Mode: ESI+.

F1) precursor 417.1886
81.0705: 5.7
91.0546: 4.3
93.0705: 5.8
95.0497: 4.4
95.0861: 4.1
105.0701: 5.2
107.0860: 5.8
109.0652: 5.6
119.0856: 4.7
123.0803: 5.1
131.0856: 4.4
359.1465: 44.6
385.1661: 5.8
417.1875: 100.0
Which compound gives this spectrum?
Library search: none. Formula candidates: C16H34O10P+ (score 0.52, explains 95%); C21H30NaO7+ (score 0.17, explains 95%). The first would be C16H33O10P as [M+H]+. Assuming C16H34O10P+: main product ions: 359.1465 C13H28O9P+, 131.0856 C10H11+, 123.0803 C8H11O+, 119.0856 C9H11+, 109.0652 C7H9O+, 107.0860 C8H11+, 105.0701 C8H9+, 95.0861 C7H11+, 95.0497 C6H7O+, 93.0705 C7H9+, 91.0546 C7H7+, 81.0705 C6H9+. It comes off at 7.1 min.

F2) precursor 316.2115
81.0705: 17.4 <C6H9+>
102.0554: 90.9 <C4H8NO2+>
107.0859: 10.3 <C8H11+>
123.1171: 14.2 <C9H15+>
127.0392: 19.2 <C6H7O3+>
137.0598: 53.6 <C8H9O2+>
158.1539: 9.6 <C9H20NO+>
176.0918: 55.1 <C7H14NO4+>
203.1429: 10.8 <C14H19O+>
213.1277: 9.1 <C15H17O+>
249.1484: 45.9 <C15H21O3+ (loss of CH9NO2)>
267.1591: 100.0 <C15H23O4+ (loss of CH7NO)>
281.1759: 12.5 <C16H25O4+ (loss of H2O + NH3)>
284.1858: 38.8 <C15H26NO4+ (loss of CH4O)>
What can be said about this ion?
Ion C16H30NO5+, likely [M+H]+ of C16H29NO5; structure open. Estimated probability 0.81. It comes off at 9.3 min.

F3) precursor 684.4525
87.0447: 10.2 <C4H7O2+>
89.0603: 100.0 <C4H9O2+>
99.0445: 23.6 <C5H7O2+>
125.0600: 12.2 <C7H9O2+>
133.0861: 74.9
171.0653: 42.8 <C8H11O4+>
177.1123: 17.4 <C8H17O4+>
235.1693: 15.9 <C15H23O2+>
251.2001: 4.5 <C16H27O2+>
279.1954: 31.6 <C17H27O3+>
297.2059: 17.0 <C17H29O4+>
323.2222: 4.3 <C19H31O4+>
415.2540: 26.4 <C18H39O10+>
649.4157: 8.1 <C33H61O12+ (loss of H2O + NH3)>
What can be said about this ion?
Ion formula probably C33H66NO13+. Estimated probability 0.67. It comes off at 9.6 min.

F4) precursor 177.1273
91.0547: 22.2 <C7H7+ (loss of C5H10O)>
93.0704: 37.0 <C7H9+ (loss of C5H8O)>
105.0702: 22.0 <C8H9+ (loss of C4H8O)>
107.0859: 46.2 <C8H11+ (loss of C4H6O)>
117.0700: 27.6 <C9H9+ (loss of C3H8O)>
119.0856: 66.7 <C9H11+ (loss of C3H6O)>
121.1014: 46.0
131.0856: 60.9 <C10H11+ (loss of C2H6O)>
135.0804: 29.9 <C9H11O+ (loss of C3H6)>
135.1168: 36.3 <C10H15+ (loss of C2H2O)>
149.0961: 30.5 <C10H13O+ (loss of C2H4)>
159.0805: 77.4
159.1167: 75.4 <C12H15+ (loss of H2O)>
177.1272: 100.0 <precursor>
Annotation?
Composition C12H17O+; not identified further. Estimated probability 1.00. It comes off at 6.7 min.

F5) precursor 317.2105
81.0705: 86.1 <C6H9+>
91.0548: 36.0 <C7H7+>
93.0704: 51.3 <C7H9+>
95.0860: 85.3 <C7H11+>
105.0703: 44.0 <C8H9+>
107.0859: 58.5 <C8H11+>
109.1015: 51.7 <C8H13+>
119.0858: 51.6 <C9H11+>
121.1015: 36.5
131.0857: 37.0 <C10H11+>
133.1013: 44.0
159.1167: 36.6 <C12H15+>
299.2025: 100.0
317.2115: 92.7 <precursor>
Identity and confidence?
Ion C20H29O3+, likely [M+H]+ of C20H28O3; structure open. Estimated probability 0.85. It comes off at 9.5 min.
Chance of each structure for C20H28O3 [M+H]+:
- hydroxyretinoate, CC(C=CC1=C(C)C(O)CCC1(C)C)=CC=CC(C)=CC(=O)O (0.39)
- 12-hydroxy-kaura-9(11),16-dien-18-oic acid, C=C1CC23CCC4C(C)(C(=O)O)CCCC4(C)C2=CC(O)C1C3 (0.19)
- C=CC1(C)CC2CCC3C(C)(C(=O)O)CCCC3(C)C2=CC1=O (0.13)
- Hardwickic acid, CC1CCC2(C)C(C(=O)O)=CCCC2C1(C)CCc1ccoc1 (0.07)
- C=C1CCC2C(C)(C)CCCC2(C)C1C=CC1=CC(=O)OC1O (0.03)
- none of these (0.19)

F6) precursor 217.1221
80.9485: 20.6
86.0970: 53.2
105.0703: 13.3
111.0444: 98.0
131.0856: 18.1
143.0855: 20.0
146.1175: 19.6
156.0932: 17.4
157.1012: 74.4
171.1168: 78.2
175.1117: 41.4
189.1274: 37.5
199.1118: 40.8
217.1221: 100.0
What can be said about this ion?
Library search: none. No formula scored well. Neutral losses: H2O to 199.1118, C2H2O to 175.1117, CH2O2 to 171.1168, C2H4O2 to 157.1012. Small ions: 171.1168 C13H15+, 157.1012 C12H13+, 143.0855 C11H11+, 131.0856 C10H11+, 111.0444 C6H7O2+, 105.0703 C8H9+, 86.0970 C5H12N+. It comes off at 8.9 min.

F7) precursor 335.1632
79.0548: 9.5 <C6H7+>
81.0705: 11.6 <C6H9+>
83.0861: 14.3 <C6H11+>
93.0704: 17.5 <C7H9+>
95.0860: 29.2 <C7H11+>
97.0653: 29.2 <C6H9O+>
107.0859: 22.3 <C8H11+>
109.1015: 7.3 <C8H13+>
119.0858: 6.4 <C9H11+>
135.1169: 75.5 <C10H15+>
153.1273: 37.4 <C10H17O+>
182.1540: 23.8 <C11H20NO+>
210.1488: 100.0 <C12H20NO2+>
317.1744: 8.7
What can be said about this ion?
Tentatively CCCCCCCC=CC(=O)NCC(=O)NCCS(=O)(=O)O (C14H26N2O5S, [M+H]+). This scan alone may not settle the call. Estimated probability 0.66. It comes off at 6.7 min.
Chance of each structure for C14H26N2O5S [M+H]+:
- CCCCCCCC=CC(=O)NCC(=O)NCCS(=O)(=O)O (0.66)
- none of these (0.34)

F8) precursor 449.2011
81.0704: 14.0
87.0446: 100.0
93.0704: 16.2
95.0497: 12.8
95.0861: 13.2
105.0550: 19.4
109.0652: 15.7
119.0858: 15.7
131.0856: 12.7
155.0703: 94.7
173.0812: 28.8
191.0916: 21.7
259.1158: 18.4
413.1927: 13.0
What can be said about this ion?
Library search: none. Formula candidates: C20H33O11+ (score 0.88, explains 87%). The first would be C20H32O11 as [M+H]+. Assuming C20H33O11+: assigned ions: 191.0916 C8H15O5+, 173.0812 C8H13O4+, 155.0703 C8H11O3+, 131.0856 C10H11+, 119.0858 C9H11+, 109.0652 C7H9O+, 105.0550 C4H9O3+, 95.0861 C7H11+, 95.0497 C6H7O+, 93.0704 C7H9+, 87.0446 C4H7O2+, 81.0704 C6H9+. It comes off at 7.2 min.

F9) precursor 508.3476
83.0498: 9.3 <C5H7O+>
89.0603: 89.2 <C4H9O2+>
99.0445: 40.2 <C5H7O2+>
104.1074: 30.5
125.0599: 9.1 <C7H9O2+>
133.0860: 77.6
171.0652: 63.8 <C8H11O4+>
177.1125: 10.6 <C8H17O4+>
217.1586: 8.8 <C15H21O+>
235.1692: 33.3 <C15H23O2+>
239.1488: 100.0 <C10H23O6+>
279.1954: 52.2 <C17H27O3+>
297.2062: 40.9
473.3112: 31.6 <C25H45O8+ (loss of H2O + NH3)>
Identity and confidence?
Ion formula probably C25H50NO9+. Estimated probability 0.79. It comes off at 9.5 min.

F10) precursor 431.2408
79.0551: 5.0 <C6H7+>
81.0707: 5.7 <C6H9+>
95.0859: 5.8 <C7H11+>
105.0703: 6.1 <C8H9+>
107.0858: 6.9 <C8H11+>
109.0651: 7.0 <C7H9O+>
119.0858: 5.8 <C9H11+>
121.0650: 5.8 <C8H9O+>
220.9834: 15.0
288.1321: 8.8
299.9015: 23.1
346.1727: 5.3
382.1496: 26.7
431.2412: 100.0 <precursor>
Best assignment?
Ion formula probably C23H36NaO6+. This ion alone may not settle the call. Estimated probability 0.52. It comes off at 9.1 min.

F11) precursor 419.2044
79.0549: 7.7 <C6H7+>
81.0706: 7.2 <C6H9+>
91.0548: 7.2 <C7H7+>
93.0706: 9.5 <C7H9+>
95.0860: 7.7 <C7H11+>
105.0701: 8.2 <C8H9+>
107.0858: 8.5 <C8H11+>
109.0649: 11.2 <C7H9O+>
119.0860: 7.4 <C9H11+>
135.0805: 8.2 <C9H11O+>
147.0806: 7.4 <C10H11O+>
173.0965: 7.2 <C12H13O+>
387.1788: 16.4 <C20H28NaO6+ (loss of CH4O)>
419.2032: 100.0 <precursor>
What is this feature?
Ion C21H32NaO7+, likely [M+Na]+ of C21H32O7; structure open. Estimated probability 0.79. It comes off at 7.9 min.

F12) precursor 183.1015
81.0705: 4.7 <C6H9+>
95.0860: 3.7 <C7H11+ (loss of C3H4O3)>
109.0651: 8.4 <C7H9O+ (loss of C3H6O2)>
109.1015: 2.3 <C8H13+ (loss of C2H2O3)>
113.9640: 13.7
123.0806: 10.3 <C8H11O+ (loss of C2H4O2)>
123.1169: 2.3
131.9743: 4.2
141.0909: 2.5 <C8H13O2+ (loss of C2H2O)>
141.9586: 2.6
155.1065: 1.9 <C9H15O2+ (loss of CO)>
159.9691: 2.1
168.0894: 2.1
183.1016: 100.0 <precursor>
Best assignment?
Composition C10H15O3+; not identified further. Estimated probability 0.99. It comes off at 7.3 min.

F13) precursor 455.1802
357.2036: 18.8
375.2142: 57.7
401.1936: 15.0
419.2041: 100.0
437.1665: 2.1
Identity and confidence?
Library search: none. No formula scored well. Neutral losses: HCl to 419.2041, HPO3 to 375.2142, H3PO4 to 357.2036. It comes off at 7.1 min.

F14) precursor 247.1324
81.0704: 17.6 <C6H9+>
107.0859: 21.4 <C8H11+>
119.0858: 20.3 <C9H11+>
124.0871: 53.1
135.0805: 22.5 <C9H11O+>
137.0597: 29.1 <C8H9O2+>
137.0961: 33.0 <C9H13O+>
163.0388: 22.9 <C9H7O3+ (loss of C6H12)>
163.0753: 25.6 <C10H11O2+ (loss of C5H8O)>
173.0596: 34.5 <C11H9O2+ (loss of C4H10O)>
187.1118: 31.9 <C13H15O+ (loss of C2H4O2)>
201.1273: 26.3 <C14H17O+ (loss of CH2O2)>
229.1220: 32.9 <C15H17O2+ (loss of H2O)>
247.1329: 100.0 <precursor>
Identity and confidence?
Composition C15H19O3+; not identified further. Estimated probability 0.99. It comes off at 7.8 min.

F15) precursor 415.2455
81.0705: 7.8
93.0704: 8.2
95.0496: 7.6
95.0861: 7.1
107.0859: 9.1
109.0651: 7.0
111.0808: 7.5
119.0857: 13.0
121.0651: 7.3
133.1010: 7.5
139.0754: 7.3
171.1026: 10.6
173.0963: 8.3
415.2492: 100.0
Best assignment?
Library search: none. No formula scored well. Small ions: 121.0651 C8H9O+, 119.0857 C9H11+, 111.0808 C7H11O+, 109.0651 C7H9O+, 107.0859 C8H11+, 95.0861 C7H11+, 95.0496 C6H7O+, 93.0704 C7H9+, 81.0705 C6H9+. It comes off at 9.8 min.

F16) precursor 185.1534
81.0704: 34.8 <C6H9+>
84.9602: 77.5
85.0653: 40.5 <C5H9O+>
93.0704: 51.9 <C7H9+ (loss of C4H12O2)>
95.0860: 52.4 <C7H11+ (loss of C4H10O2)>
107.0859: 43.8 <C8H11+ (loss of C3H10O2)>
109.1015: 100.0 <C8H13+ (loss of C3H8O2)>
121.1013: 42.2
123.1170: 21.0 <C9H15+ (loss of C2H6O2)>
131.0856: 23.3
149.0961: 29.7
149.1325: 46.9 <C11H17+ (loss of 2 H2O)>
167.1430: 35.2 <C11H19O+ (loss of H2O)>
185.1537: 60.4 <precursor>
What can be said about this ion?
Ion C11H21O2+, likely [M+H]+ of C11H20O2; structure open. Estimated probability 0.88. It comes off at 7.7 min.

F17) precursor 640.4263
87.0444: 8.4 <C4H7O2+>
89.0602: 100.0 <C4H9O2+>
99.0445: 27.6 <C5H7O2+>
123.0805: 6.2 <C8H11O+>
125.0598: 11.4 <C7H9O2+>
133.0860: 72.8
171.0652: 41.6 <C8H11O4+>
177.1122: 17.5 <C8H17O4+>
235.1692: 23.4 <C15H23O2+>
279.1953: 47.0 <C17H27O3+>
297.2060: 25.3 <C17H29O4+>
323.2214: 7.1 <C19H31O4+>
371.2276: 36.4 <C16H35O9+>
605.3896: 21.0 <C31H57O11+ (loss of H2O + NH3)>
Identity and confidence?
Ion C31H62NO12+, likely [M+NH4]+ of C31H58O12; structure open. Estimated probability 0.82. It comes off at 9.6 min.

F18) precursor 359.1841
81.0705: 52.8 <C6H9+>
91.0547: 41.1 <C7H7+>
93.0704: 48.1 <C7H9+>
95.0860: 41.3 <C7H11+>
105.0703: 43.7 <C8H9+>
107.0858: 40.9 <C8H11+>
119.0858: 39.9 <C9H11+>
131.0856: 45.8 <C10H11+>
145.1010: 45.3 <C11H13+>
157.1010: 50.8 <C12H13+>
269.1537: 53.2 <C18H21O2+ (loss of C3H6O3)>
287.1640: 46.5 <C18H23O3+ (loss of C3H4O2)>
311.1642: 52.7 <C20H23O3+ (loss of CH4O2)>
329.1738: 100.0 <C20H25O4+ (loss of CH2O)>
Best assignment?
Ion formula probably C21H27O5+. This scan alone may not settle the call. Estimated probability 0.81. It comes off at 8.8 min.

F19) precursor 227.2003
81.0705: 20.3 <C6H9+>
83.0861: 31.6 <C6H11+>
93.0703: 24.5 <C7H9+>
95.0860: 67.1 <C7H11+>
107.0858: 34.5 <C8H11+>
109.1015: 58.2 <C8H13+>
121.1013: 60.9
123.1170: 27.2 <C9H15+>
135.1169: 35.4
139.0753: 82.2
149.1325: 52.8 <C11H17+ (loss of C3H10O2)>
151.1481: 52.6 <C11H19+ (loss of C3H8O2)>
191.1793: 43.2 <C14H23+ (loss of 2 H2O)>
209.1535: 100.0
What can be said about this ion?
Ion C14H27O2+, likely [M+H]+ of C14H26O2; structure open. Estimated probability 0.94. It comes off at 9.7 min.

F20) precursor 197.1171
91.0547: 28.5 <C7H7+>
95.0860: 45.5 <C7H11+>
105.0703: 32.4 <C8H9+ (loss of C3H8O3)>
107.0859: 41.7 <C8H11+ (loss of C3H6O3)>
109.1015: 54.5 <C8H13+ (loss of C3H4O3)>
119.0857: 30.5 <C9H11+ (loss of C2H6O3)>
123.0807: 27.4 <C8H11O+ (loss of C3H6O2)>
133.1013: 72.4
135.1169: 51.9 <C10H15+ (loss of CH2O3)>
137.0961: 43.5 <C9H13O+ (loss of C2H4O2)>
151.1118: 29.5 <C10H15O+ (loss of CH2O2)>
161.0961: 35.5 <C11H13O+ (loss of 2 H2O)>
179.1066: 100.0 <C11H15O2+ (loss of H2O)>
197.1173: 87.1 <precursor>
Which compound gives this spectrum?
Likely Loliolide, CC1(C)CC(O)CC2(C)OC(=O)C=C12 or a close isomer (C11H16O3, [M+H]+). Estimated probability 0.77. It comes off at 7.9 min.
Chance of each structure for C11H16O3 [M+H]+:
- Loliolide, CC1(C)CC(O)CC2(C)OC(=O)C=C12 (0.20)
- none of these (0.80)

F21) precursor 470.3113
79.0548: 49.4 <C6H7+>
81.0705: 51.4 <C6H9+>
91.0548: 71.3 <C7H7+>
93.0704: 59.2 <C7H9+>
105.0702: 56.2 <C8H9+>
117.0702: 75.2 <C9H9+>
119.0858: 53.8 <C9H11+>
129.0700: 54.6 <C10H9+>
131.0856: 100.0 <C10H11+>
143.0856: 68.0 <C11H11+>
169.1010: 66.8 <C13H13+>
183.1168: 52.6 <C14H15+>
185.1325: 58.7 <C14H17+>
209.1325: 55.6 <C16H17+>
What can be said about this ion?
Tentatively the lipid MG 22:5;O3 (C25H40O7, [M+NH4]+). Estimated probability 0.56. It comes off at 8.1 min.

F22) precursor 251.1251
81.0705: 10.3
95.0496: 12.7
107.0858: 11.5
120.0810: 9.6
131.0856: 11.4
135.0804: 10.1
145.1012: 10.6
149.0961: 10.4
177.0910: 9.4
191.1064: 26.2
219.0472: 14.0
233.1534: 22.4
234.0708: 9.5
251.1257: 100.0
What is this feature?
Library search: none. No formula scored well. Small ions: 120.0810 C8H10N+, 107.0858 C8H11+, 95.0496 C6H7O+, 81.0705 C6H9+. It comes off at 7.8 min.

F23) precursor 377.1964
81.0706: 23.3 <C6H9+>
91.0547: 20.8 <C7H7+>
93.0704: 25.1 <C7H9+>
95.0861: 20.0 <C7H11+>
105.0703: 20.9 <C8H9+>
107.0860: 20.8 <C8H11+>
109.0652: 29.1 <C7H9O+>
119.0858: 19.3 <C9H11+>
123.0807: 28.3 <C8H11O+>
131.0856: 17.4 <C10H11+>
145.1013: 17.2 <C11H13+>
303.1591: 100.0 <C18H23O4+ (loss of C3H6O2)>
345.1696: 89.3 <C20H25O5+ (loss of CH4O)>
377.1909: 34.7
Which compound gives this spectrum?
Ion C21H29O6+, likely [M+H]+ of C21H28O6; structure open. Estimated probability 0.83. It comes off at 9.8 min.

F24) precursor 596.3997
89.0602: 100.0 <C4H9O2+>
95.0861: 8.4 <C7H11+>
99.0445: 31.1 <C5H7O2+>
107.0861: 6.5 <C8H11+>
109.1016: 7.4 <C8H13+>
125.0599: 11.1 <C7H9O2+>
133.0860: 71.3
171.0653: 40.9 <C8H11O4+>
177.1122: 19.9 <C8H17O4+>
235.1690: 21.9 <C15H23O2+>
279.1954: 53.5 <C17H27O3+>
297.2056: 30.2 <C17H29O4+>
327.2013: 49.4 <C14H31O8+>
561.3644: 29.5 <C29H53O10+ (loss of H2O + NH3)>
Best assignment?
Ion C29H58NO11+, likely [M+NH4]+ of C29H54O11; structure open. Estimated probability 0.82. It comes off at 9.7 min.

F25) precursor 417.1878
81.0704: 6.1 <C6H9+>
93.0704: 5.6 <C7H9+>
105.0703: 6.3 <C8H9+>
107.0856: 6.9 <C8H11+>
109.0650: 6.3 <C7H9O+>
119.0856: 5.7 <C9H11+>
125.0960: 5.8 <C8H13O+>
131.0855: 6.0 <C10H11+>
288.1318: 11.1
346.1735: 8.1
373.1989: 29.4 <C20H30NaO5+ (loss of CO2)>
382.1499: 31.5
385.1624: 10.7 <C20H26NaO6+ (loss of CH4O)>
417.1875: 100.0 <precursor>
Which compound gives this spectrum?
Ion C21H30NaO7+, likely [M+Na]+ of C21H30O7; structure open. Estimated probability 0.92. It comes off at 7.7 min.

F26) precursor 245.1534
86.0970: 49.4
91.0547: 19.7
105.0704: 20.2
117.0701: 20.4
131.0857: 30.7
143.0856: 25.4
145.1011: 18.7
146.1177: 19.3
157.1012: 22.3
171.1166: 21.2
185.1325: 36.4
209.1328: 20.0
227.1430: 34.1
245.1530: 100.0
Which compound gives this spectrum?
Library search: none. No formula scored well. Neutral losses: H2O to 227.1430, 2 H2O to 209.1328, C2H4O2 to 185.1325. Small ions: 171.1166 C13H15+, 157.1012 C12H13+, 145.1011 C11H13+, 143.0856 C11H11+, 131.0857 C10H11+, 117.0701 C9H9+, 105.0704 C8H9+, 91.0547 C7H7+, 86.0970 C5H12N+. It comes off at 8.4 min.

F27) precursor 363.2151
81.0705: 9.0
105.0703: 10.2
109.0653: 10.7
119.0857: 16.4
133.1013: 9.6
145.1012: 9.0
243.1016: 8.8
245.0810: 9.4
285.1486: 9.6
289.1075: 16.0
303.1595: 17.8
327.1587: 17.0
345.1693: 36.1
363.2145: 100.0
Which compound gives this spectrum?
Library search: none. No formula scored well. Small ions: 145.1012 C11H13+, 119.0857 C9H11+, 109.0653 C7H9O+, 105.0703 C8H9+, 81.0705 C6H9+. It comes off at 8.1 min.

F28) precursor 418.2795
91.0548: 55.5 <C7H7+>
109.0651: 43.4 <C7H9O+>
131.0857: 47.2 <C10H11+>
137.0598: 38.6 <C8H9O2+>
151.1118: 26.8 <C10H15O+>
169.1011: 24.7 <C13H13+>
179.1069: 27.6 <C11H15O2+>
206.1175: 35.0 <C12H16NO2+>
324.1958: 74.2
329.2111: 35.3 <C21H29O3+ (loss of H11NO4)>
347.2217: 64.5 <C21H31O4+ (loss of H9NO3)>
365.2321: 60.2 <C21H33O5+ (loss of 2 H2O + NH3)>
382.2018: 30.9
400.2122: 100.0
Identity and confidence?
Composition C21H40NO7+; not identified further. This ion alone may not settle the call. Estimated probability 0.92. It comes off at 6.7 min.

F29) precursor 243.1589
81.0705: 17.1 <C6H9+>
91.0547: 9.6 <C7H7+>
105.0702: 13.2 <C8H9+>
119.0857: 12.8 <C9H11+>
121.1014: 9.8
123.1170: 13.9 <C9H15+>
147.1168: 73.9 <C11H15+ (loss of C2H8O4)>
157.1012: 13.4 <C12H13+ (loss of CH10O4)>
165.1274: 35.5 <C11H17O+ (loss of C2H6O3)>
175.1117: 19.3 <C12H15O+ (loss of CH8O3)>
183.1379: 17.3 <C11H19O2+ (loss of C2H4O2)>
193.1223: 17.3 <C12H17O2+ (loss of CH6O2)>
211.1326: 15.6 <C12H19O3+ (loss of CH4O)>
229.1433: 100.0 <C12H21O4+ (loss of CH2)>
What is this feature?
Tentatively the lipid FA 12:2;O2 methyl ester (C13H22O4, [M+H]+). Estimated probability 0.55. It comes off at 8.8 min.

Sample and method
Source given for the study: environmental samples
Instrument: Q Exactive
Extract: PPL solid-phase extraction
Material: seawater dissolved organic matter
Data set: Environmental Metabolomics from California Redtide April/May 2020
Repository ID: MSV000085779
